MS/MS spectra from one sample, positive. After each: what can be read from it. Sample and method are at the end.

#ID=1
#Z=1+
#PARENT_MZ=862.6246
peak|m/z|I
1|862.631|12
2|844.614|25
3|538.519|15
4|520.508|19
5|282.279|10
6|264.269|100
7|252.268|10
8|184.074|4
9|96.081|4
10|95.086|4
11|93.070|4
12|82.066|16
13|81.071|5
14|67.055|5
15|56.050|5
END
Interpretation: A weak lead: Hex2Cer 34:1;O2, C46H87NO13, [M+H]+. It comes off at 907 s.

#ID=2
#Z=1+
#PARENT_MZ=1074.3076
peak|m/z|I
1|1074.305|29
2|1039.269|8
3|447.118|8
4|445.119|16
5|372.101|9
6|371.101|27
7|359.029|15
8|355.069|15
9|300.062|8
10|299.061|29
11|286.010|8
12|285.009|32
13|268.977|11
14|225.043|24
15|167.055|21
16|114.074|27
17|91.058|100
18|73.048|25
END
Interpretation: Likely siloxane background ion. This scan alone may not settle the call. Estimated probability 0.93. It comes off at 908 s.

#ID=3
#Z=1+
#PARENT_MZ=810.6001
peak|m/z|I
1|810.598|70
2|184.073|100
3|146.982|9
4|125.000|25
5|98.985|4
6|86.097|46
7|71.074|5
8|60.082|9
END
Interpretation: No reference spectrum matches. No formula scored well. It comes off at 909 s.

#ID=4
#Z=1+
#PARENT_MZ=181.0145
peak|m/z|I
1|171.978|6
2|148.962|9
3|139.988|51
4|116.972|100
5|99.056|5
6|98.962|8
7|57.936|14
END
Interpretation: Likely inorganic or metal-containing ion. Estimated probability 0.80. It comes off at 909 s.

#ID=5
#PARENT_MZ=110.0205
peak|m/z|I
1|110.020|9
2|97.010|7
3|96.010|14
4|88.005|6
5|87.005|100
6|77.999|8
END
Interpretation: Probably not a sample metabolite as such: magnesium adduct ion, MgC2H4N3O+. Estimated probability 0.92. It comes off at 912 s.

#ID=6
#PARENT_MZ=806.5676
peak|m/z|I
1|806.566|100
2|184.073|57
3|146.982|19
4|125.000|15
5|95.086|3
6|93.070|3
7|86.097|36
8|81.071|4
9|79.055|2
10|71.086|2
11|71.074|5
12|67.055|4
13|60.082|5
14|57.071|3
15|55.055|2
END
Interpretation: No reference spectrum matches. No formula scored well. It comes off at 912 s.

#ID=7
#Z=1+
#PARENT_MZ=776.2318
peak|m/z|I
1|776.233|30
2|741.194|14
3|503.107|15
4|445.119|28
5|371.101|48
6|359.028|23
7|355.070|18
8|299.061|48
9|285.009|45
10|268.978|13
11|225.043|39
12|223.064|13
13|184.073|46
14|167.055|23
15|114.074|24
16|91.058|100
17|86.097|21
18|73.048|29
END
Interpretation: Likely siloxane background ion. Estimated probability 0.95. It comes off at 912 s.

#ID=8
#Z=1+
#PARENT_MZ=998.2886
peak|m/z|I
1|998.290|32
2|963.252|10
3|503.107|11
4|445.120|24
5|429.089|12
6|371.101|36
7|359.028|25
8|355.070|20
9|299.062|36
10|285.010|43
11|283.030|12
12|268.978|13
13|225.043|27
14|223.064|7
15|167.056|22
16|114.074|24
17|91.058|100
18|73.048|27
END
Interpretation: Likely siloxane background ion. Estimated probability 0.95. It comes off at 914 s.

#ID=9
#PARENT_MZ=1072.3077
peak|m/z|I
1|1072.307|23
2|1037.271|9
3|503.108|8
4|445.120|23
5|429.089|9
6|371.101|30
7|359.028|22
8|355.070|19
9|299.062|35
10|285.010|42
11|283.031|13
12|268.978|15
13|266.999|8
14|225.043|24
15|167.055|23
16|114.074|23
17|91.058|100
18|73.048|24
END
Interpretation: Likely siloxane background ion. Estimated probability 0.95. It comes off at 914 s.

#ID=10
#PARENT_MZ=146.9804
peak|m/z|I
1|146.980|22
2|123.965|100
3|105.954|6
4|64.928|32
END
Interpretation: Probably not a sample metabolite as such: magnesium adduct ion, MgC2H4N2O2Cl+. Estimated probability 0.69. It comes off at 916 s.

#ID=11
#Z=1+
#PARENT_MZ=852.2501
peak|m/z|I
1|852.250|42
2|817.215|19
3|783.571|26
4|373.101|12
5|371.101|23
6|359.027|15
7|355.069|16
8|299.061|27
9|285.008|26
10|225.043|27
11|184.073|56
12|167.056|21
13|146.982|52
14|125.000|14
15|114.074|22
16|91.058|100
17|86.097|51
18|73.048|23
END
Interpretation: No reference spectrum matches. No formula scored well. Losses from the precursor: H2O + NH3 to 817.215. It comes off at 916 s.

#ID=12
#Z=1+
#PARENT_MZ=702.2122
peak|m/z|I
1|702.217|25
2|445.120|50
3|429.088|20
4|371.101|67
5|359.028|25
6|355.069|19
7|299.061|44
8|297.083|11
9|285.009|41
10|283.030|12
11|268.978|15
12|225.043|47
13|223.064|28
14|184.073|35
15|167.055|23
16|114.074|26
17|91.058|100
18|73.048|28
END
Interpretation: Likely siloxane background ion. Estimated probability 0.95. It comes off at 917 s.

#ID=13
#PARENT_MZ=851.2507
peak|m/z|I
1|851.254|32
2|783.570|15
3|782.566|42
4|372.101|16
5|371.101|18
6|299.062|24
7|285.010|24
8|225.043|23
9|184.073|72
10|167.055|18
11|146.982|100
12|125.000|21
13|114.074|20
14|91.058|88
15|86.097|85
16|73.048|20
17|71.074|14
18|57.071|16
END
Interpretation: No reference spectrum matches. No formula scored well. It comes off at 917 s.

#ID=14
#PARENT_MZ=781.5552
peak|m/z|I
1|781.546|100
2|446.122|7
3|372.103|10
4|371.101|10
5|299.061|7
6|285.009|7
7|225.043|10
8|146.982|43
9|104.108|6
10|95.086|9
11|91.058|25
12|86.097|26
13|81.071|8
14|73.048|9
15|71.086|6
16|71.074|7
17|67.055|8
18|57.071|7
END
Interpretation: A weak lead: PC 34:2, C42H80NO8P, [M+Na]+. What was isolated is the M+1 isotope of that ion. Estimated probability 0.64. It comes off at 918 s.

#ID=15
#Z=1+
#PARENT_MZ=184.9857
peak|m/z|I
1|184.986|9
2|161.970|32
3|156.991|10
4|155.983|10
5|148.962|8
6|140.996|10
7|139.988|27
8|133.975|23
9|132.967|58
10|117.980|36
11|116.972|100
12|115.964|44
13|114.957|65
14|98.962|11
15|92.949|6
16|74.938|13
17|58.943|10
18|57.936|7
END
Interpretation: Likely inorganic or metal-containing ion. Estimated probability 0.80. It comes off at 919 s.

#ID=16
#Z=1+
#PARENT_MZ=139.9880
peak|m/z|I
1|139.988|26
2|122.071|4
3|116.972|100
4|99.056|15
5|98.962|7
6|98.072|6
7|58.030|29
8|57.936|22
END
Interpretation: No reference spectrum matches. No formula scored well. It comes off at 919 s.

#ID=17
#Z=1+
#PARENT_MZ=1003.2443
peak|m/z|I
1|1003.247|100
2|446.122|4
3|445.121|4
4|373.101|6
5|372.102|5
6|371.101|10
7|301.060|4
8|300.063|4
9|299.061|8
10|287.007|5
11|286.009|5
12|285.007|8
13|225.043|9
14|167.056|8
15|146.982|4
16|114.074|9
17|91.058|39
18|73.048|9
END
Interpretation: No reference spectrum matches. No formula scored well. It comes off at 920 s.

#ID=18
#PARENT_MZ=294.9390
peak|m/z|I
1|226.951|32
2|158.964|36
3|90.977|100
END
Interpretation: Likely inorganic or metal-containing ion. Estimated probability 0.80. It comes off at 920 s.

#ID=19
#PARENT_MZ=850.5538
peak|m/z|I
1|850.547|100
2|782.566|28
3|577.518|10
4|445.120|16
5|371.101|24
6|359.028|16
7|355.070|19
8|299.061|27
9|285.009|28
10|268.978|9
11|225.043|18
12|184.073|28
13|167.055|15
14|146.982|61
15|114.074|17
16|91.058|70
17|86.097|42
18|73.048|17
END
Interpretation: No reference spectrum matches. No formula scored well. It comes off at 921 s.

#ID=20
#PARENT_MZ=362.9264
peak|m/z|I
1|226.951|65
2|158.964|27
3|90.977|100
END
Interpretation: Likely inorganic or metal-containing ion. Estimated probability 0.80. It comes off at 922 s.

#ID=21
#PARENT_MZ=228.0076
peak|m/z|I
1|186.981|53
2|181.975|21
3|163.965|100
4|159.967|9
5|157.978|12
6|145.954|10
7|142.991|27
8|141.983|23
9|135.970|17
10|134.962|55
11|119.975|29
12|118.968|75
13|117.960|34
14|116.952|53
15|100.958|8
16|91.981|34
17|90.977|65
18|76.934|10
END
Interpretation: Likely inorganic or metal-containing ion. Estimated probability 0.80. It comes off at 923 s.

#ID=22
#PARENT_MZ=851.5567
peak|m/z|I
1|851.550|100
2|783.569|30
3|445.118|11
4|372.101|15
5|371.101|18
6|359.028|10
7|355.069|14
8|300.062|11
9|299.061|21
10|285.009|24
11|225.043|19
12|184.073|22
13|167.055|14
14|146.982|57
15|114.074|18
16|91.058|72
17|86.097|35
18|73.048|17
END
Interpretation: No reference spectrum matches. No formula scored well. It comes off at 924 s.

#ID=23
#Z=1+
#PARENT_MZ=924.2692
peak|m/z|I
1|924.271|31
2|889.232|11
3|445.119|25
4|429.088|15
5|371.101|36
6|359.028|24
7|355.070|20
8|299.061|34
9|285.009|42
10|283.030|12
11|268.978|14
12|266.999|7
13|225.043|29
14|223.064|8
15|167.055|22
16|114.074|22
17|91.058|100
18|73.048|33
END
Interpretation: Likely siloxane background ion. Estimated probability 0.95. It comes off at 924 s.

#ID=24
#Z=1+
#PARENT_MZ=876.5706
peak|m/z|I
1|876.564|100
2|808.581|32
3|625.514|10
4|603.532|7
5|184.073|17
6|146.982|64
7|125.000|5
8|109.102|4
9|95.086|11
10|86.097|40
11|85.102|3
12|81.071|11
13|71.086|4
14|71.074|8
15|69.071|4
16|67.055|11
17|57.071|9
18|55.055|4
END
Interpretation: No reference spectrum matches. No formula scored well. It comes off at 924 s.

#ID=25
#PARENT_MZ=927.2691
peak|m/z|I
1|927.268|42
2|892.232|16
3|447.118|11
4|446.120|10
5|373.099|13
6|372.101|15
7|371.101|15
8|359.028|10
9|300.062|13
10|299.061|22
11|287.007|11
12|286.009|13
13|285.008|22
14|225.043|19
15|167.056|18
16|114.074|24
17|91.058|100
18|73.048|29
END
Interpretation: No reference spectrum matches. No formula scored well. It comes off at 924 s.

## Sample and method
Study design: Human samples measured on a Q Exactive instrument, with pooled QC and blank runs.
Run details: run type: blank; method: Q Exactive
Project: data grenoble-08-06-2020-blabla
Keywords: chu
MassIVE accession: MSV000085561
